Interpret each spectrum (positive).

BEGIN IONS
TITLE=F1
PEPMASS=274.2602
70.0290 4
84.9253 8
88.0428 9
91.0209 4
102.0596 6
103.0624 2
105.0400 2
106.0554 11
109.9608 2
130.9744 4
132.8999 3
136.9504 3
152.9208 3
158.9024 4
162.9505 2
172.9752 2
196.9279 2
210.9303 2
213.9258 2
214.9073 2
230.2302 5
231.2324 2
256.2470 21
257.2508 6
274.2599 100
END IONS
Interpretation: Mass differences fit H2O to 256.2470. Observed at 3.6 min.

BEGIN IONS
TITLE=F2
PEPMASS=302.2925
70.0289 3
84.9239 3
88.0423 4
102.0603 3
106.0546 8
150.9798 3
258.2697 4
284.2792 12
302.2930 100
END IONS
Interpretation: Mass differences fit H2O to 284.2792. Observed at 4.4 min.

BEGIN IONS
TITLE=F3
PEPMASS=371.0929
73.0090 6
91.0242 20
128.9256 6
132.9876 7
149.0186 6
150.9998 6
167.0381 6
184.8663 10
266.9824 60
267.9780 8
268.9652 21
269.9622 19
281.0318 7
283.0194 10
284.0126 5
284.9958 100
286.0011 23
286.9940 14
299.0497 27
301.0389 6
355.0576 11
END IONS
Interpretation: Reads as iron adduct ion (FeC14H23N2O6+). A better scan would help confirm this. Observed at 7.2 min.

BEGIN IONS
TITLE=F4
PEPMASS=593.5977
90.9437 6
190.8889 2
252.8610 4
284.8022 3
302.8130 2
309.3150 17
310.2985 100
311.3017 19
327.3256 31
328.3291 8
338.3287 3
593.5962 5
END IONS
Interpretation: Tentative formulas, best first: C38H77N2O2+ (score 0.65, explains 51%). The first would be C38H76N2O2 as [M+H]+. If C38H77N2O2+: fragment formulas: 327.3256 C21H43O2+, 309.3150 C21H41O+. Observed at 9.2 min.

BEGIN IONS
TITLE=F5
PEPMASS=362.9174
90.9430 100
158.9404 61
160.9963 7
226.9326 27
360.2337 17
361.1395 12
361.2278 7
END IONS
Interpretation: Reads as inorganic or metal-containing ion. Observed at 10.0 min.

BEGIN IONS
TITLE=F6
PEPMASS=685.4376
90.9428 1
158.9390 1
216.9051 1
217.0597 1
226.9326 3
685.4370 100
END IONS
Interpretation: Ion formula probably C42H63NaO4P+. This ion alone may not settle the call. Observed at 10.1 min.

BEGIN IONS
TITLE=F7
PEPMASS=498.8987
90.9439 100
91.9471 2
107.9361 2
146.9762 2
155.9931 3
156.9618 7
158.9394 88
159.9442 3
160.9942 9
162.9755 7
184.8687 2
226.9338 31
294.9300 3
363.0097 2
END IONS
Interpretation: Reads as inorganic or metal-containing ion. Observed at 10.2 min.

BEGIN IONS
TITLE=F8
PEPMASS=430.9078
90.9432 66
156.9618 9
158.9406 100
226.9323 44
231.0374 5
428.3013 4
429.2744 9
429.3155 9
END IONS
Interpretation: Reads as inorganic or metal-containing ion. Observed at 10.4 min.

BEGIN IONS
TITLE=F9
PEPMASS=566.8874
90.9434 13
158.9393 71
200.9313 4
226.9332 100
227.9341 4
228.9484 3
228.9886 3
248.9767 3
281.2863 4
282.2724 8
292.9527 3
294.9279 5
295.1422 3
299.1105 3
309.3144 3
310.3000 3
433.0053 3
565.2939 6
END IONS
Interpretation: Reads as inorganic or metal-containing ion. Observed at 10.5 min.

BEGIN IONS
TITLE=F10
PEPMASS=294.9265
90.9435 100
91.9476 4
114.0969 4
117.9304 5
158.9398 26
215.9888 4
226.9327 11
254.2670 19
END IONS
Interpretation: Reads as inorganic or metal-containing ion. Observed at 10.6 min.

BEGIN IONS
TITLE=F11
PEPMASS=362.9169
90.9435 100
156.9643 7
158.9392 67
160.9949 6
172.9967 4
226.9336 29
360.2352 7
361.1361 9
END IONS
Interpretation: Reads as inorganic or metal-containing ion. Observed at 10.7 min.

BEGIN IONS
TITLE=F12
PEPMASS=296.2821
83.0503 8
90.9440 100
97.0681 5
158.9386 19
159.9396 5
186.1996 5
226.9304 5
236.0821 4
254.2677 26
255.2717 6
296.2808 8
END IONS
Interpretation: Mass differences fit C2H2O to 254.2677. Observed at 10.7 min.

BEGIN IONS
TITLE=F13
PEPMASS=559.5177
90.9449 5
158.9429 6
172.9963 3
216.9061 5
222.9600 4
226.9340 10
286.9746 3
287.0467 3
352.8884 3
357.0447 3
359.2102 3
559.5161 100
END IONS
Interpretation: Reads as inorganic or metal-containing ion. A better scan would help confirm this. Observed at 10.9 min.

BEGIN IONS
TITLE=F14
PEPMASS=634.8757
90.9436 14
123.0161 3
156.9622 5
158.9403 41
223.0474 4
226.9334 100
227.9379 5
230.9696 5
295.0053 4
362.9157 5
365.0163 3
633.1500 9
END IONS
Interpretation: Reads as inorganic or metal-containing ion. Observed at 10.9 min.

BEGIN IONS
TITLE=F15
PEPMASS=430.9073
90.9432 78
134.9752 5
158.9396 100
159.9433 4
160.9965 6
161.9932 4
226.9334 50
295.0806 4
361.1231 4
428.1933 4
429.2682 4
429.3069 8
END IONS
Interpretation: Reads as inorganic or metal-containing ion. Observed at 11.0 min.

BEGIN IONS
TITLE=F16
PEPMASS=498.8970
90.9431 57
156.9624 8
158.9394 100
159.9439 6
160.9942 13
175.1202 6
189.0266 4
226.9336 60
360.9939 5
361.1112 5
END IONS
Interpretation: Reads as inorganic or metal-containing ion. Observed at 11.2 min.

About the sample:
Acquired on: maXis
Run type: blank
Method: C18 reversed phase LC-MS/MS, maXis Q-TOF, ESI
Data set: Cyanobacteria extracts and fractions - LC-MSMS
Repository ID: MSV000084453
